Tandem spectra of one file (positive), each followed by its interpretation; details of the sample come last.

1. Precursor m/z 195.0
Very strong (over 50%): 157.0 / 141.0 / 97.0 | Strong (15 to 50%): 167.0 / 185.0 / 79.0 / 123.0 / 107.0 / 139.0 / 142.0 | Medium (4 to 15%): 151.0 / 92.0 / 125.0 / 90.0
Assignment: Tentative composition C4H12KO2S2+. Another ion of the same compound would help confirm this. RT 103 s.

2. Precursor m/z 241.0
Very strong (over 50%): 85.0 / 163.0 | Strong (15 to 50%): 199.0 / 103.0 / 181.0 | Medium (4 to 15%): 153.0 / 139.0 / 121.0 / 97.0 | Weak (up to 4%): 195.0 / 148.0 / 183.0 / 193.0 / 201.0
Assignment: Reads as inorganic or metal-containing ion. This scan alone may not settle the call. RT 105 s.

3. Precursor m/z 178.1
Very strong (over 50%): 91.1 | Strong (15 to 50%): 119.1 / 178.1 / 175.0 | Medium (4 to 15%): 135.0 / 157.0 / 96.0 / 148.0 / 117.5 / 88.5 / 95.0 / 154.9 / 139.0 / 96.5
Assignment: Composition C11H16NO+; not identified further. This scan alone may not settle the call. RT 107 s.

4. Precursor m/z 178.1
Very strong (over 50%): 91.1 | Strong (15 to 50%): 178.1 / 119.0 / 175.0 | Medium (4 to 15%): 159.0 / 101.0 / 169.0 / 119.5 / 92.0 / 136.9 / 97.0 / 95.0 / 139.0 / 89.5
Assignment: Composition C11H16NO+; not identified further. This scan alone may not settle the call. RT 108 s.

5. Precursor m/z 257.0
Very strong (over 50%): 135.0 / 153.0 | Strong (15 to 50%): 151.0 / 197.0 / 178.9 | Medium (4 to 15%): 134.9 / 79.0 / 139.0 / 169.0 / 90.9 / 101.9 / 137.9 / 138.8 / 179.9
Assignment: Reads as inorganic or metal-containing ion. This scan alone may not settle the call. RT 110 s.

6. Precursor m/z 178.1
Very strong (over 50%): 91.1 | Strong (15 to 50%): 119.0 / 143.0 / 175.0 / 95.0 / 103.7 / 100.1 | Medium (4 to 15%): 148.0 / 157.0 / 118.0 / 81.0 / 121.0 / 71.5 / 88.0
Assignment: Likely formula C11H15NO ([M+H]+, ion C11H16NO+). This scan alone may not settle the call. RT 110 s.

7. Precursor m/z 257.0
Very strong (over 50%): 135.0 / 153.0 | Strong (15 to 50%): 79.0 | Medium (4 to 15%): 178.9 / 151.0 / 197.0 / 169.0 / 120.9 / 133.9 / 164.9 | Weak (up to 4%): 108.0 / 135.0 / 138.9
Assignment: Reads as inorganic or metal-containing ion. This scan alone may not settle the call. RT 113 s.

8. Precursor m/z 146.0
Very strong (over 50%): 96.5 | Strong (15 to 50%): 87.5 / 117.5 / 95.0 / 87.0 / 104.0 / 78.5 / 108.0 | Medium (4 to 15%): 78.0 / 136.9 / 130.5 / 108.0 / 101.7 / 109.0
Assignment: Reads as inorganic or metal-containing ion. This scan alone may not settle the call. RT 115 s.

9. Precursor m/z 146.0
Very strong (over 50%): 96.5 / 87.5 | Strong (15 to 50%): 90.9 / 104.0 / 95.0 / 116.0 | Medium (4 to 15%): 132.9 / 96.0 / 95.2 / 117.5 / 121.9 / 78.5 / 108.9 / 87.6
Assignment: Reads as inorganic or metal-containing ion. This scan alone may not settle the call. RT 117 s.

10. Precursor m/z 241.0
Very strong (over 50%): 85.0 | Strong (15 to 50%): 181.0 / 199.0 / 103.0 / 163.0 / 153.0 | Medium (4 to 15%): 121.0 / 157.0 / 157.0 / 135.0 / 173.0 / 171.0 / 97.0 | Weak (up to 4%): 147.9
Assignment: Reads as inorganic or metal-containing ion. This scan alone may not settle the call. RT 120 s.

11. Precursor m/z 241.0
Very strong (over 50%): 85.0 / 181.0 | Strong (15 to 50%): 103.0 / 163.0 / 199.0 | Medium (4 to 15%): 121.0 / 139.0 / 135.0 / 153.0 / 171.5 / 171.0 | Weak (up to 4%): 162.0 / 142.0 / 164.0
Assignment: Reads as inorganic or metal-containing ion. This scan alone may not settle the call. RT 122 s.

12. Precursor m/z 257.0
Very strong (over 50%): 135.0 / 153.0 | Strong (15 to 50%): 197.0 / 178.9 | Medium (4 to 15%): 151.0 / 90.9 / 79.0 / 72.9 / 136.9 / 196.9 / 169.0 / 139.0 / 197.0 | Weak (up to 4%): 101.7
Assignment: Reads as inorganic or metal-containing ion. This scan alone may not settle the call. RT 127 s.

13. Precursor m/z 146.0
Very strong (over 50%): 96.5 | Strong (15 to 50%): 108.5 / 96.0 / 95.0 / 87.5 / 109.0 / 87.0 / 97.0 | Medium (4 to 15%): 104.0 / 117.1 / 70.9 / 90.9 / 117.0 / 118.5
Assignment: Reads as inorganic or metal-containing ion. This scan alone may not settle the call. RT 129 s.

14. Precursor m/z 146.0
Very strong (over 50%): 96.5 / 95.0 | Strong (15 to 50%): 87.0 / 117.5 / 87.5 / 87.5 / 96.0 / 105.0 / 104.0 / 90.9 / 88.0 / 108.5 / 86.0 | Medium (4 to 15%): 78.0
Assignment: Reads as inorganic or metal-containing ion. This scan alone may not settle the call. RT 130 s.

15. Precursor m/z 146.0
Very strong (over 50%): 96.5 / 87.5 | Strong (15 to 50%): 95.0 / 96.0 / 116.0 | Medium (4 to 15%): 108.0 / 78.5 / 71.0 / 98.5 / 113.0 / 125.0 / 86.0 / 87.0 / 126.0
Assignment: Reads as inorganic or metal-containing ion. This scan alone may not settle the call. RT 130 s.

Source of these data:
Acquired on: Maxis II HD Bruker q-TOF
Run type: blank
Project: NIH NPAC ACONN Natural Products 2179 Standards analyzed by untargeted LC-MS/MS in positive ion mode part 2
Repository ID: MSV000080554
